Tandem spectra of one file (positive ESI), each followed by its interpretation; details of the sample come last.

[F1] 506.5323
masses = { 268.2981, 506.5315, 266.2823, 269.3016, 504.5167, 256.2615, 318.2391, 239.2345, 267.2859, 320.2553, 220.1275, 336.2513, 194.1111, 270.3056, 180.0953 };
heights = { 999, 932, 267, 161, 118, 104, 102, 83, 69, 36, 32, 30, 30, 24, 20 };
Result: Ion formula probably C34H68NO+. Retention time: 9.8 min.

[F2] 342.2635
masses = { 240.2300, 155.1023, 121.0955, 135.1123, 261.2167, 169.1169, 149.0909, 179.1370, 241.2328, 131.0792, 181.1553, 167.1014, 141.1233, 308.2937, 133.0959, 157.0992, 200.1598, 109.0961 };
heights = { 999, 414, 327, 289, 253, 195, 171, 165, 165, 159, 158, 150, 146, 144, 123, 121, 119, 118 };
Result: Ion formula probably C19H36NO4+. A better scan would help confirm this. Much of the strong signal is not assigned to this ion. Retention time: 7.6 min.

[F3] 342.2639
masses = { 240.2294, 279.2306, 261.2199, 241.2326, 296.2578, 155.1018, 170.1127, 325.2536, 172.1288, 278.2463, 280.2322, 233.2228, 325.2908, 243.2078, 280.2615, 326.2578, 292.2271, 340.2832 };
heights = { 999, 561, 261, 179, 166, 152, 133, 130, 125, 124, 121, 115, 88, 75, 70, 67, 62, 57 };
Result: Ion formula probably C19H36NO4+. Retention time: 7.5 min.

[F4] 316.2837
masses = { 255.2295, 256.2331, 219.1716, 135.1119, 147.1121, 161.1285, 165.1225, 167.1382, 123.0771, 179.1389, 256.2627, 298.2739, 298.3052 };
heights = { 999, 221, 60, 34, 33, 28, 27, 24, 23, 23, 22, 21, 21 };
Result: Ion formula probably C18H38NO3+. Retention time: 7.9 min.

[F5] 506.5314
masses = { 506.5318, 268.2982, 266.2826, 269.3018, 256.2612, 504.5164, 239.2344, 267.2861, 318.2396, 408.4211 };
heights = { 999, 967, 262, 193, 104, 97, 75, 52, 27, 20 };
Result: Ion formula probably C34H68NO+. Retention time: 10.8 min.

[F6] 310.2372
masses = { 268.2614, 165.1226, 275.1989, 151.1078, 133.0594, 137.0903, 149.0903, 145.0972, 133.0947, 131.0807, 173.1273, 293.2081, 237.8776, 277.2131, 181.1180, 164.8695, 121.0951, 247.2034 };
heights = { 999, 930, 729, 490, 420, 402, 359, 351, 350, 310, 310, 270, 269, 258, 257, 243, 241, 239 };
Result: Ion formula probably C18H32NO3+. Another ion of the same compound would help confirm this. Much of the strong signal is not assigned to this ion. Retention time: 7.7 min.

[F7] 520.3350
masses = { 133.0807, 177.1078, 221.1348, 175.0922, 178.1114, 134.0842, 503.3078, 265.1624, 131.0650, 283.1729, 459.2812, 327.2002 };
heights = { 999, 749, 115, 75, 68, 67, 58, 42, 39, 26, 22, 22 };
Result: Ion formula C22H50NO12+; adduct and structure open. A better scan would help confirm this. Much of the strong signal is not assigned to this ion. Retention time: 4.6 min.

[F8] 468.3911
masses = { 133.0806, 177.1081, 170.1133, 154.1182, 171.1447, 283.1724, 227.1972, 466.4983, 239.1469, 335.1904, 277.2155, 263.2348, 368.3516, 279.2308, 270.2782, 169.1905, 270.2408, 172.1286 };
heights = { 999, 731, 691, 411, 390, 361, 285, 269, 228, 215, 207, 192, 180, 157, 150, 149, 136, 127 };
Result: Ion formula probably C24H54NO7+. A better scan would help confirm this. Much of the strong signal is not assigned to this ion. Retention time: 10.4 min.

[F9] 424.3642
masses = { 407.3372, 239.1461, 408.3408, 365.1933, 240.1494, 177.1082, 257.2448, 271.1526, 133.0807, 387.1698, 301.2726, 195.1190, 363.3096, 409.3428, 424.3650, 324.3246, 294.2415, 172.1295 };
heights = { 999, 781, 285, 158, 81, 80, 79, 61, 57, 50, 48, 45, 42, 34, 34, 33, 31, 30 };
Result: [M+NH4]+ of C22H46O6; probably Laureth-5, CCCCCCCCCCCCOCCOCCOCCOCCOCCO or a near isomer. Retention time: 10.5 min.

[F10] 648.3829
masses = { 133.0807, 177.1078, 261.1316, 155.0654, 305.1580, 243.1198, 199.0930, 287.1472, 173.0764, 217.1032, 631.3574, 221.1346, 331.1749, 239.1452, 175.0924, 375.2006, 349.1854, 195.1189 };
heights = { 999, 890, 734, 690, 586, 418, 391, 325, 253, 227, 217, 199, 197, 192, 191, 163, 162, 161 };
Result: Ion formula probably C28H58NO15+. This spectrum alone may not be enough to confirm it. Much of the strong signal is not assigned to this ion. Retention time: 4.8 min.

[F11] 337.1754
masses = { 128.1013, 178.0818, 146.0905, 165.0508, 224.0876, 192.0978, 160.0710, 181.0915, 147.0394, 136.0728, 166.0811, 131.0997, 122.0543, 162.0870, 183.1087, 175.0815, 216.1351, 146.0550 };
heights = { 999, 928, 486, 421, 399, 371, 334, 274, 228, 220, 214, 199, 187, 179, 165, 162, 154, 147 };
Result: Ion formula probably C17H25N2O5+. A better scan would help confirm this. Much of the strong signal is not assigned to this ion. Retention time: 2.6 min.

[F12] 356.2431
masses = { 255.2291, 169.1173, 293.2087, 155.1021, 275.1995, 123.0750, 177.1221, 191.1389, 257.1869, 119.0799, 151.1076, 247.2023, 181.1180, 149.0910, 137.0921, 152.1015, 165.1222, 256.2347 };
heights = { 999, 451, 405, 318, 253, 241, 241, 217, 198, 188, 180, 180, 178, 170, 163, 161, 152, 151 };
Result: Ion formula probably C19H34NO5+. Much of the strong signal is not assigned to this ion. Retention time: 8.0 min.

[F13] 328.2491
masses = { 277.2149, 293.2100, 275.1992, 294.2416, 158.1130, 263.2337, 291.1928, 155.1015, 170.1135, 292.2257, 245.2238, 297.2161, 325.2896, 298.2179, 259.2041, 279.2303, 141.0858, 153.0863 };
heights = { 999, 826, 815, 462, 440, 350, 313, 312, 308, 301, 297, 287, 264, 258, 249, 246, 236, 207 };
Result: Ion formula probably C18H34NO4+. Much of the strong signal is not assigned to this ion. Retention time: 7.7 min.

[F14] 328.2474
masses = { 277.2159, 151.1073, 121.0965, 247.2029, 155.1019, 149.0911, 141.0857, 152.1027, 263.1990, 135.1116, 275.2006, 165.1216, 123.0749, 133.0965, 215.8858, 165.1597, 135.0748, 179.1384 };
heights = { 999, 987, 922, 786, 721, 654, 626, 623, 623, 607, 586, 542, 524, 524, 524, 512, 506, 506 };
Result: Ion formula probably C18H34NO4+. A better scan would help confirm this. Much of the strong signal is not assigned to this ion. Retention time: 7.8 min.

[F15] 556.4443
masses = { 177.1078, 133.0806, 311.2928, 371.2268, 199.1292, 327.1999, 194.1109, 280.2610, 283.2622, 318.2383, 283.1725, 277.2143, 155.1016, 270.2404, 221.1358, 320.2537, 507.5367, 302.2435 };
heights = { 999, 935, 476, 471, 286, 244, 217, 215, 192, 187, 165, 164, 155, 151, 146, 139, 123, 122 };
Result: Ion formula probably C28H62NO9+. A better scan would help confirm this. Much of the strong signal is not assigned to this ion. Retention time: 10.2 min.

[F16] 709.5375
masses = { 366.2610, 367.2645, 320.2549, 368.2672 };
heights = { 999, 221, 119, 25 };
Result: Ion formula probably C38H74N2NaO8+. Retention time: 8.8 min.
Assigned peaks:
320.2549 C18H35NNaO2+
366.2610 C19H37NNaO4+

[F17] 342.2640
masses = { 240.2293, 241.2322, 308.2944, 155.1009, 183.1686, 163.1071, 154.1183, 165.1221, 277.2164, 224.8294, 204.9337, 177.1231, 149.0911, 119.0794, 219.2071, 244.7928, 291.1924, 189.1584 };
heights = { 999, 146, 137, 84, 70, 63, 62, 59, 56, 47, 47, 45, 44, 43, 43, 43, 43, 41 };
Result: Ion formula probably C19H36NO4+. A better scan would help confirm this. Retention time: 7.5 min.

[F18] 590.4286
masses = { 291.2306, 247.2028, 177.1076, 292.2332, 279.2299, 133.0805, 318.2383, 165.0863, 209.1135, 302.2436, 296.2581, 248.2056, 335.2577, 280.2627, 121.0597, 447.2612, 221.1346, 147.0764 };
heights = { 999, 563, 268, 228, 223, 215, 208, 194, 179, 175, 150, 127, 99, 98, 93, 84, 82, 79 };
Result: Ion formula probably C31H60NO9+. This spectrum alone may not be enough to confirm it. Much of the strong signal is not assigned to this ion. Retention time: 10.0 min.

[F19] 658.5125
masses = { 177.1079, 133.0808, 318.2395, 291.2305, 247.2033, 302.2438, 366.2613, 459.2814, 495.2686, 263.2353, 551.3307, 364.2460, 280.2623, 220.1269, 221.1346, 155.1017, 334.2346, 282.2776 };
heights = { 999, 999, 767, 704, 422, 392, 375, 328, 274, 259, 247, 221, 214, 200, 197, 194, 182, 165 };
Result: Ion formula probably C33H72NO11+. This spectrum alone may not be enough to confirm it. Retention time: 10.6 min.

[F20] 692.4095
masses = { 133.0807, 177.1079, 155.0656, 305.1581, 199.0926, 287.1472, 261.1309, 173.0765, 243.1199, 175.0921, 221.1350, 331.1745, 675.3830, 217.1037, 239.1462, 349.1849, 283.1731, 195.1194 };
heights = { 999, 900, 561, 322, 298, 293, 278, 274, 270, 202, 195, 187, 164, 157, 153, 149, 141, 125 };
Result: Ion formula probably C30H62NO16+. Much of the strong signal is not assigned to this ion. Retention time: 4.9 min.

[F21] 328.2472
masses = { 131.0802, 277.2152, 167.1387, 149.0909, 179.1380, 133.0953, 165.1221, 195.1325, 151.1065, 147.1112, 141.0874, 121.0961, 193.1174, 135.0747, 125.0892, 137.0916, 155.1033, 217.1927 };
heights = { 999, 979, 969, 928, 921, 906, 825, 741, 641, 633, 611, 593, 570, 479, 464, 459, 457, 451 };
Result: Ion formula probably C18H34NO4+. A better scan would help confirm this. Much of the strong signal is not assigned to this ion. Retention time: 7.9 min.

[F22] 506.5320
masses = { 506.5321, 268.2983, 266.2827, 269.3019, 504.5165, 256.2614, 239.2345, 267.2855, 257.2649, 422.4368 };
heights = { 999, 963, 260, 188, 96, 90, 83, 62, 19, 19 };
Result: Ion formula probably C34H68NO+. Retention time: 10.9 min.

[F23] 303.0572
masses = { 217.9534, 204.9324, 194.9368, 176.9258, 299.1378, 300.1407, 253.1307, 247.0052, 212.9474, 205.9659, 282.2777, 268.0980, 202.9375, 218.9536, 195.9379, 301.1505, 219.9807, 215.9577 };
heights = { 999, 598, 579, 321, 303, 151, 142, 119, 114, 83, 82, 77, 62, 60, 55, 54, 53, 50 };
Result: Likely inorganic or metal-containing ion. Retention time: 6.6 min.

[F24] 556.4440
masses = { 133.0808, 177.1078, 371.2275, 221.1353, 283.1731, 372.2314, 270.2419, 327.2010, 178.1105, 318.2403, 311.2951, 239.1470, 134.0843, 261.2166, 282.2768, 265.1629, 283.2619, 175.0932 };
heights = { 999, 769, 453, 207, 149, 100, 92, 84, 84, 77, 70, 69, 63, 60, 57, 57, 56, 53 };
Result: Ion formula probably C28H62NO9+. A better scan would help confirm this. Much of the strong signal is not assigned to this ion. Retention time: 10.2 min.

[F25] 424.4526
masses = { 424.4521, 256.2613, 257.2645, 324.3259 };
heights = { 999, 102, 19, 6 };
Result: Ion formula C28H58NO+; adduct and structure open. A better scan would help confirm this. Retention time: 10.9 min.

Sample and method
Source: Aspergillus oryzae
MS platform: impact II
Strain: RIB40
Medium: EG:JM
Data set: Aspergillus oryzae RIB40 in different media
Repository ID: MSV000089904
